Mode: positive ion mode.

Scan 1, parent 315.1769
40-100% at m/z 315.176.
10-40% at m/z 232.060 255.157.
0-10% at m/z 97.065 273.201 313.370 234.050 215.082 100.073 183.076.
Ion formula probably C14H28NaO6+. Retention time: 732 s.

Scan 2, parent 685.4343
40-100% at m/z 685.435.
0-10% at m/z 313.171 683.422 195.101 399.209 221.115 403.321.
Ion formula C42H63NaO4P+; adduct and structure open. This ion alone may not settle the call. Retention time: 720 s.

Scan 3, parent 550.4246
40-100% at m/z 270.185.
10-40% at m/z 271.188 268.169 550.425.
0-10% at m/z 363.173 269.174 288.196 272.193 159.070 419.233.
Ion formula probably C36H56NO3+. Retention time: 621 s.
Annotated peaks: 268.169 C18H22NO+; 270.185 C18H24NO+; 288.196 C18H26NO2+; 550.425 C36H56NO3+ (precursor)
Candidates for C36H55NO3 [M+H]+, with the chance of each: CCCCCC=CCC=CCCCCCCCC(=O)OCCCCCCCCCc1cc(=O)c2ccccc2[nH]1 (in silico) (0.11); something else (0.89)

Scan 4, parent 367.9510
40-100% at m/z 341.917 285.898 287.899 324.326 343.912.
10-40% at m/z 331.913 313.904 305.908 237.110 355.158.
Likely inorganic or metal-containing ion. This scan alone may not settle the call. Retention time: 712 s.

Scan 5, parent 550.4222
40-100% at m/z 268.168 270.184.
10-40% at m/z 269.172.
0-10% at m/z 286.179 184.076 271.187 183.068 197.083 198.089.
Ion formula probably C36H56NO3+. Retention time: 659 s.
Annotated peaks: 184.076 C12H10NO+; 268.168 C18H22NO+; 270.184 C18H24NO+; 286.179 C18H24NO2+

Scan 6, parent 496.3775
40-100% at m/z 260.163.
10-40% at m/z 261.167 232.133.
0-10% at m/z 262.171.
Candidate ion formulas, none certain: C25H55NO6P+, score 0.08. Retention time: 639 s.

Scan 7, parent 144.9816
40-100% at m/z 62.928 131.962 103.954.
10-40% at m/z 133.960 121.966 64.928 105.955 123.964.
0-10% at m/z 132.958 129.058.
Likely inorganic or metal-containing ion. Retention time: 743 s.

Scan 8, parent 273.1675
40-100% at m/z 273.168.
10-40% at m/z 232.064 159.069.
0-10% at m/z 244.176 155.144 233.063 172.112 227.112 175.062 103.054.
By mass alone: 103.054 C8H7+. Retention time: 704 s.

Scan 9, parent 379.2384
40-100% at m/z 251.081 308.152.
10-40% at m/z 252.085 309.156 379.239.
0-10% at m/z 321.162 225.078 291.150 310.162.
[M+H]+ of C24H30N2O2; best candidate, uncertain: 1,4-bis(pentylamino)anthracene-9,10-dione, CCCCCNc1ccc(NCCCCC)c2c1C(=O)c1ccccc1C2=O. Likely class: Anthracenes. Retention time: 577 s.
Annotated peaks: 251.081 C15H11N2O2+; 308.152 C19H20N2O2+•; 379.239 C24H31N2O2+ (precursor)
Candidates for C24H30N2O2 [M+H]+, with the chance of each: 1,4-bis(pentylamino)anthracene-9,10-dione, CCCCCNc1ccc(NCCCCC)c2c1C(=O)c1ccccc1C2=O (0.51); 1,4-bis(3-methylbutylamino)anthracene-9,10-dione, CC(C)CCNc1ccc(NCCC(C)C)c2c1C(=O)c1ccccc1C2=O (0.10); something else (0.39)

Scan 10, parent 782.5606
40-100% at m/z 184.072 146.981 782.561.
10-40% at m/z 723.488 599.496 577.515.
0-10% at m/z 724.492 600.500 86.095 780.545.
Ion formula probably C42H82NNaO8P+. Likely class: Glycerophospholipids. Retention time: 569 s.
Annotated peaks: 86.095 C5H12N+; 146.981 C2H5NaO4P+; 723.488 C39H73NaO8P+; 782.561 C42H82NNaO8P+ (precursor)

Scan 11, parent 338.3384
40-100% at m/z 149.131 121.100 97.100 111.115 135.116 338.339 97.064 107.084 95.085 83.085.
Ion formula C22H44NO+; adduct and structure open. Likely class: Fatty Acyls. Retention time: 598 s.
Annotated peaks: 83.085 C6H11+; 95.085 C7H11+; 97.064 C6H9O+; 97.100 C7H13+; 107.084 C8H11+; 121.100 C9H13+; 135.116 C10H15+; 338.339 C22H44NO+ (precursor)

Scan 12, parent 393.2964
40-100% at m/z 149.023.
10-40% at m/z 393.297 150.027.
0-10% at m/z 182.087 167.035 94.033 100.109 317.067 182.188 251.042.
Ion formula C22H42NaO4+; adduct and structure open. This scan alone may not settle the call. Retention time: 593 s.

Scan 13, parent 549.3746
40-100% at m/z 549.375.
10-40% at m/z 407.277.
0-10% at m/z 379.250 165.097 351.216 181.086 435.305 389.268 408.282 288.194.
Unassigned. Retention time: 581 s.

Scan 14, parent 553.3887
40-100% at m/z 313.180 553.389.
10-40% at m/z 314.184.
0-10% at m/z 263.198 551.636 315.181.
Ion C30H58NaO5S+, likely [M+Na]+ of C30H58O5S; structure open. Retention time: 643 s.
Candidates for C30H58O5S [M+Na]+, with the chance of each: Didodecyl 3,3'-sulphinylbispropionate, CCCCCCCCCCCCOC(=O)CC[S+]([O-])CCC(=O)OCCCCCCCCCCCC (0.37); something else (0.63)

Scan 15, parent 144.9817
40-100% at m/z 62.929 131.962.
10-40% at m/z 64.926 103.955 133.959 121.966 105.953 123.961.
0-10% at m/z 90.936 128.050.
Likely inorganic or metal-containing ion. Retention time: 662 s.

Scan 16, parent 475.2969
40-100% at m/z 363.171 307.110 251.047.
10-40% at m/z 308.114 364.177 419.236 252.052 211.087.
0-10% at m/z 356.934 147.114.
[M+H]+ of C28H43O4P; best candidate, uncertain: bis(2,4-ditert-butylphenyl) hydrogen phosphate, CC(C)(C)c1ccc(OP(=O)(O)Oc2ccc(C(C)(C)C)cc2C(C)(C)C)c(C(C)(C)C)c1. Likely class: Organic phosphoric acids and derivatives. Retention time: 607 s.
Annotated peaks: 307.110 C16H20O4P+; 363.171 C20H28O4P+
Candidates for C28H43O4P [M+H]+, with the chance of each: bis(2,4-ditert-butylphenyl) hydrogen phosphate, CC(C)(C)c1ccc(OP(=O)(O)Oc2ccc(C(C)(C)C)cc2C(C)(C)C)c(C(C)(C)C)c1 (0.68); something else (0.32)

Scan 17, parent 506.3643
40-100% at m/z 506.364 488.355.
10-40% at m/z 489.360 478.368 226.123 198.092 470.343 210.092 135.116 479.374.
Neutral losses: H2O to 488.355, CO to 478.368, 2 H2O to 470.343. By mass alone: 135.116 C10H15+. Retention time: 605 s.

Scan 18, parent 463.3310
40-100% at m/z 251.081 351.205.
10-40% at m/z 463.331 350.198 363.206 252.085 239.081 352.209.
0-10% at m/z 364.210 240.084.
[M+H]+ of C30H42N2O2; a weak lead is 1,4-bis(octylamino)anthracene-9,10-dione, CCCCCCCCNc1ccc(NCCCCCCCC)c2c1C(=O)c1ccccc1C2=O or something close to it. Likely class: Anthracenes. Retention time: 657 s.
Annotated peaks: 239.081 C14H11N2O2+; 251.081 C15H11N2O2+; 350.198 C22H26N2O2+•; 351.205 C22H27N2O2+; 363.206 C23H27N2O2+; 463.331 C30H43N2O2+ (precursor)
Candidates for C30H42N2O2 [M+H]+, with the chance of each: 1,4-bis(octylamino)anthracene-9,10-dione, CCCCCCCCNc1ccc(NCCCCCCCC)c2c1C(=O)c1ccccc1C2=O (0.26); 1,4-bis(2-ethylhexylamino)anthracene-9,10-dione, CCCCC(CC)CNc1ccc(NCC(CC)CCCC)c2c1C(=O)c1ccccc1C2=O (0.26); something else (0.48)

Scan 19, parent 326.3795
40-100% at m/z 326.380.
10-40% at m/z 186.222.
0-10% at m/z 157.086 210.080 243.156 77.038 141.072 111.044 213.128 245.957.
By mass alone: 77.038 C6H5+. Candidate ion formulas, none certain: C22H48N+, score 0.09. Retention time: 698 s.

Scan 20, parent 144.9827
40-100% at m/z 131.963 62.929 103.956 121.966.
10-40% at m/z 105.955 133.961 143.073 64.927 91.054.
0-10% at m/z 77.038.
Likely inorganic or metal-containing ion. Retention time: 700 s.

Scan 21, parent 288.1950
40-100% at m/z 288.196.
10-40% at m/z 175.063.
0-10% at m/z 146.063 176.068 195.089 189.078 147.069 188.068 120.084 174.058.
Ion formula C18H26NO2+; adduct and structure open. Retention time: 655 s.

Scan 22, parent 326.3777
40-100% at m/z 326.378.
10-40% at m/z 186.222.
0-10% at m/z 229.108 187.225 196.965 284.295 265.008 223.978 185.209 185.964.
[M]+ of C22H48N; a weak lead is Didecyl-dimethylammonium, CCCCCCCCCC[N+](C)(C)CCCCCCCCCC or something close to it. Retention time: 637 s.

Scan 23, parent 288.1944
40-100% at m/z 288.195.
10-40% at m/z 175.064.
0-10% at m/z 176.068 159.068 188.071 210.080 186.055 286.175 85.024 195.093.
Ion formula C18H26NO2+; adduct and structure open. This scan alone may not settle the call. Retention time: 561 s.

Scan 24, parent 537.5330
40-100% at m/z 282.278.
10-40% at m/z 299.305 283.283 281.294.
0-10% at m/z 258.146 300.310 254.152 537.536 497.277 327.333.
[M+H]+ of C34H68N2O2; a weak lead is N-[2-(hexadecanoylamino)ethyl]hexadecanamide, CCCCCCCCCCCCCCCC(=O)NCCNC(=O)CCCCCCCCCCCCCCC or something close to it. Likely class: Fatty Acyls. Retention time: 640 s.
Annotated peaks: 281.294 C18H37N2+; 282.278 C18H36NO+; 299.305 C18H39N2O+; 537.536 C34H69N2O2+ (precursor)
Candidates for C34H68N2O2 [M+H]+, with the chance of each: N-[2-(hexadecanoylamino)ethyl]hexadecanamide, CCCCCCCCCCCCCCCC(=O)NCCNC(=O)CCCCCCCCCCCCCCC (0.65); something else (0.35)

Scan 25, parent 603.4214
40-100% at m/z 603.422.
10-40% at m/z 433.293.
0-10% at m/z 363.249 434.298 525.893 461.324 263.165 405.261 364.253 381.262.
Ion formula probably C36H59O7+. This scan alone may not settle the call. Retention time: 613 s.
Annotated peaks: 363.249 C22H35O4+; 381.262 C22H37O5+; 405.261 C24H37O5+; 433.293 C26H41O5+; 461.324 C28H45O5+; 603.422 C36H59O7+ (precursor)

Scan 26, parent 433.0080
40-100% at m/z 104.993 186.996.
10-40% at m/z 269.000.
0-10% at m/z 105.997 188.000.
Likely salt cluster ion: C10H15O10Na6+. Retention time: 762 s.

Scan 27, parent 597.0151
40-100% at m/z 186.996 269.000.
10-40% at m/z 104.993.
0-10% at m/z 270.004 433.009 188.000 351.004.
Likely salt cluster ion: C14H21O14Na8+. Retention time: 763 s.

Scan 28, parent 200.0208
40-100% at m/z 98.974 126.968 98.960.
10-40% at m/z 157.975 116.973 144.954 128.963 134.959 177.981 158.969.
Likely inorganic or metal-containing ion. Retention time: 796 s.

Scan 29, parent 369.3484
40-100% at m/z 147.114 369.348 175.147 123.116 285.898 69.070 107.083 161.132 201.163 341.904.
Ion formula probably C27H45+. This scan alone may not settle the call. Retention time: 693 s.

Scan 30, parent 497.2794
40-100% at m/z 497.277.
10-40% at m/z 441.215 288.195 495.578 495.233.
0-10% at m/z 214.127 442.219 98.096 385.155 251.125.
[M+H]+ of C24H40N4O5S; best candidate, uncertain: Cc1c(C)c(S(=O)(=O)NC(N)=NCCCC(N)C(=O)OC(C)(C)C)c(C)c2c1OC(C)(C)CC2. This scan alone may not settle the call. Retention time: 603 s.
Annotated peaks: 98.096 C6H12N+; 288.195 C18H26NO2+; 385.155 C16H25N4O5S+; 441.215 C20H33N4O5S+; 497.277 C24H41N4O5S+ (precursor)
Candidates for C24H40N4O5S [M+H]+, with the chance of each: Cc1c(C)c(S(=O)(=O)NC(N)=NCCCC(N)C(=O)OC(C)(C)C)c(C)c2c1OC(C)(C)CC2 (0.51); Cc1c(C)c(S(=O)(=O)NC(N)=NCCCCNC(=O)OC(C)(C)C)c(C)c2c1OC(C)(C)CC2 (0.04); something else (0.45)

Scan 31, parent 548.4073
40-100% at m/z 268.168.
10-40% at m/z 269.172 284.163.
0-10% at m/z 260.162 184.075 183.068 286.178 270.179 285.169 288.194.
Ion formula probably C36H54NO3+. Retention time: 626 s.
Annotated peaks: 260.162 C16H22NO2+; 268.168 C18H22NO+; 284.163 C18H22NO2+

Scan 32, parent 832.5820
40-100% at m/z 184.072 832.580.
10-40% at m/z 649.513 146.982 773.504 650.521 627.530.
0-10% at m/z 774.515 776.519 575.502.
Ion formula probably C46H84NNaO8P+. Likely class: Glycerophospholipids. Retention time: 774 s.
Annotated peaks: 146.982 C2H5NaO4P+; 773.504 C43H75NaO8P+; 776.519 C42H76NNaO8P+; 832.580 C46H84NNaO8P+ (precursor)

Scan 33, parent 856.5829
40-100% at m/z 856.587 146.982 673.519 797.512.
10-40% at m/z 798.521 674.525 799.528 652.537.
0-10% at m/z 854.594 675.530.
A weak lead: PC 40:6, C48H84NO8P, [M+Na]+. Retention time: 563 s.
Annotated peaks: 146.982 C2H5NaO4P+; 856.587 C48H84NNaO8P+ (precursor)

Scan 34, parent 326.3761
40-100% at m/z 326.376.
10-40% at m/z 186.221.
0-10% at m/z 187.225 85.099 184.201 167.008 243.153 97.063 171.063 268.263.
[M]+ of C22H48N; a weak lead is Didecyl-dimethylammonium, CCCCCCCCCC[N+](C)(C)CCCCCCCCCC or something close to it. Likely class: Organonitrogen compounds. Retention time: 753 s.
Annotated peaks: 186.221 C12H28N+; 326.376 C22H48N+ (precursor)
Candidates for C22H48N [M]+, with the chance of each: Didecyl-dimethylammonium, CCCCCCCCCC[N+](C)(C)CCCCCCCCCC (0.58); something else (0.42)

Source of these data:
Organism: Pseudomonas aeruginosa
Instrument: impact
Time: 72 h
Strain: PAO1
Setting: static 24-well plate, 37 C
Medium: ASMDM artificial sputum medium
Porcine gastric mucin % w/v: 1
Dataset: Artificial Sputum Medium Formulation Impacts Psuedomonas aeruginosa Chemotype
